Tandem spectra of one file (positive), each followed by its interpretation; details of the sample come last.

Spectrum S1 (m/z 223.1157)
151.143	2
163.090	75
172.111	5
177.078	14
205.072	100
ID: Composition C13H19OS+; not identified further. A better scan would help confirm this. Much of the strong signal is not assigned to this ion. Retention time: 224 s.

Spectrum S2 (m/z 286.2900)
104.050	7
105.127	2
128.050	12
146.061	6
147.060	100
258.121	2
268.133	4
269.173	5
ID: No confident match or formula. Retention time: 252 s.

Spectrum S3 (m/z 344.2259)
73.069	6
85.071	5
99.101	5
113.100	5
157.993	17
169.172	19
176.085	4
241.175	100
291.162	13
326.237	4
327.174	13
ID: Tentative composition C18H34NO3S+. A better scan would help confirm this. Much of the strong signal is not assigned to this ion. Retention time: 419 s.

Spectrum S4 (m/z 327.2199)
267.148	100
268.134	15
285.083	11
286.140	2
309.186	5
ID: Candidate ion formulas, none certain: C19H27N4O+ (score 0.08, explains 45%). Retention time: 436 s.

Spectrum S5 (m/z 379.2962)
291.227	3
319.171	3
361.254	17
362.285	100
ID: Composition C22H39N2O3+; not identified further. A better scan would help confirm this. Much of the strong signal is not assigned to this ion. Retention time: 566 s.

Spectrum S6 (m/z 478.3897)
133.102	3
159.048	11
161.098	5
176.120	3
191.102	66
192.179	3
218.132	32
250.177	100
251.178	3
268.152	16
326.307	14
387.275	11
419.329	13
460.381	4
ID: Composition C29H52NO4+; not identified further. A better scan would help confirm this. Retention time: 661 s.

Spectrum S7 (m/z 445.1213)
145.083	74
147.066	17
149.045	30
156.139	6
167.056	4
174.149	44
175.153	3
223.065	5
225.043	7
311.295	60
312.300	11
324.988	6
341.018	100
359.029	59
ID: Reads as siloxane background ion. Retention time: 785 s.

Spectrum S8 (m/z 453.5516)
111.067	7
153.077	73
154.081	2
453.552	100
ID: Low-mass fragments fit 153.077 C6H9N4O+, 111.067 C4H7N4+. Retention time: 808 s.

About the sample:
Organism or sample type: Homo sapiens
Mass spectrometer: LTQ Velos ETD
Sample: material: cerebrospinal fluid; clinical group: reference population, no known metabolic disease; method: LC-MS/MS lipidomics, positive mode
Data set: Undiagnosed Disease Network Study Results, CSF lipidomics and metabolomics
